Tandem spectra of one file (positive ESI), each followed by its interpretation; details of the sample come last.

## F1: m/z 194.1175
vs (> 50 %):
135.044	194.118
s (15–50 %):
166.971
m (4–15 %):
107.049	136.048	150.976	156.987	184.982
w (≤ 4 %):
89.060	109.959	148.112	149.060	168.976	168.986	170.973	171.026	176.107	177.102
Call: Composition C11H16NO2+; not identified further. Retention time: 134 s.

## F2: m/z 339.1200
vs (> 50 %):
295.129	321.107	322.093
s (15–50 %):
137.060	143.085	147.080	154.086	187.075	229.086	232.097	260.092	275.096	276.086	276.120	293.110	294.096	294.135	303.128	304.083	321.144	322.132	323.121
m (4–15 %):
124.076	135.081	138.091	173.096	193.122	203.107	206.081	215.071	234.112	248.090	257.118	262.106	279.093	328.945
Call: Mass differences fit NH3 to 322.093, H2O + NH3 to 304.083. Small ions: 154.086 C8H12NO2+, 143.085 C11H11+, 137.060 C8H9O2+, 135.081 C9H11O+, 124.076 C7H10NO+. No formula scored well. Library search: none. Retention time: 139 s.

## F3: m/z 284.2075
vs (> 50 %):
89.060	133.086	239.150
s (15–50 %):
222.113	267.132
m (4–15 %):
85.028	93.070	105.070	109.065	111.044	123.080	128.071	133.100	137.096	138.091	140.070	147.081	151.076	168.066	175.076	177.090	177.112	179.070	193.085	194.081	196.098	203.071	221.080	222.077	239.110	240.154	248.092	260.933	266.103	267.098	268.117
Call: C12H30NO6+; most likely C12H26O6 as [M+NH4]+. No structure assigned. A better scan would help confirm this. Retention time: 139 s.
Peaks:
m/z 85.028 C4H5O2+
m/z 89.060 C4H9O2+
m/z 93.070 C7H9+
m/z 105.070 C8H9+
m/z 109.065 C7H9O+
m/z 111.044 C6H7O2+
m/z 123.080 C8H11O+
m/z 133.086 C6H13O3+
m/z 133.100 C10H13+
m/z 137.096 C9H13O+
m/z 147.081 C10H11O+
m/z 151.076 C9H11O2+
m/z 239.150 C10H23O6+

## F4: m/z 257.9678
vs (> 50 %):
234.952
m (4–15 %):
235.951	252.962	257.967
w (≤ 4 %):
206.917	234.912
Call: Reads as inorganic or metal-containing ion. A better scan would help confirm this. Retention time: 135 s.

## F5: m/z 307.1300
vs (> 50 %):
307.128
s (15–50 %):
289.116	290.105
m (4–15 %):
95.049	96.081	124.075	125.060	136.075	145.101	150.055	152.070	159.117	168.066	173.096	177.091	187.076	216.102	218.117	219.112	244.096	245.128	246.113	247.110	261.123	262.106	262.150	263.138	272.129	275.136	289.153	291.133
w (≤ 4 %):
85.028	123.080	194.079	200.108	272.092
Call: Tentative composition C15H19N2O5+. A better scan would help confirm this. Retention time: 138 s.
Peaks:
m/z 85.028 C4H5O2+
m/z 95.049 C6H7O+
m/z 96.081 C6H10N+
m/z 123.080 C8H11O+
m/z 124.075 C7H10NO+
m/z 125.060 C7H9O2+
m/z 136.075 C8H10NO+
m/z 145.101 C11H13+
m/z 150.055 C8H8NO2+
m/z 152.070 C8H10NO2+
m/z 159.117 C12H15+
m/z 168.066 C8H10NO3+
m/z 173.096 C12H13O+
m/z 177.091 C11H13O2+
m/z 200.108 C13H14NO+
m/z 216.102 C13H14NO2+
m/z 218.117 C13H16NO2+
m/z 219.112 C12H15N2O2+
m/z 244.096 C14H14NO3+
m/z 245.128 C14H17N2O2+
m/z 246.113 C14H16NO3+
m/z 261.123 C14H17N2O3+
m/z 262.106 C14H16NO4+
m/z 272.092 C15H14NO4+
m/z 307.128 C15H19N2O5+ precursor

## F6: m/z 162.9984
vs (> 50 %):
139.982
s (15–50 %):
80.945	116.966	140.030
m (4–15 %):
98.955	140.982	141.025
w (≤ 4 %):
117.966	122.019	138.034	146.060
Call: Reads as inorganic or metal-containing ion. Retention time: 138 s.

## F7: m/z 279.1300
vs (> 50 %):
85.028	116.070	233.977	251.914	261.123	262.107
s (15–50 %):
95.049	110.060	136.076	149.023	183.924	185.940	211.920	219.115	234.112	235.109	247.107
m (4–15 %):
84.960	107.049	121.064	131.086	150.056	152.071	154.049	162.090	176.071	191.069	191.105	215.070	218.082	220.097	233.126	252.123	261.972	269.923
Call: Small ions: 152.071 C8H10NO2+, 136.076 C8H10NO+, 116.070 C5H10NO2+, 110.060 C6H8NO+, 95.049 C6H7O+, 85.028 C4H5O2+. No formula scored well. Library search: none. Retention time: 135 s.

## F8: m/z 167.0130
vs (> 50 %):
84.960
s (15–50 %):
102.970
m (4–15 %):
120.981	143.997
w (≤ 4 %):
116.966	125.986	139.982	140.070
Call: Reads as inorganic or metal-containing ion. Retention time: 138 s.

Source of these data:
Source given for the study: environmental samples
MS platform: Q Exactive
Preparation in this study: Seawater extracted on PPL solid-phase cartridges, eluted with methanol; LC-MS/MS in positive mode on a Q Exactive.
Study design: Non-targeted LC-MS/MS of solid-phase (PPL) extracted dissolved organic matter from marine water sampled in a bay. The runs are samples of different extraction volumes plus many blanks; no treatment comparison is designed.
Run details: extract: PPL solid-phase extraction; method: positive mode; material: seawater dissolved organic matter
Dataset: Marine DOM Hawaii K-Bay Survey
Tags: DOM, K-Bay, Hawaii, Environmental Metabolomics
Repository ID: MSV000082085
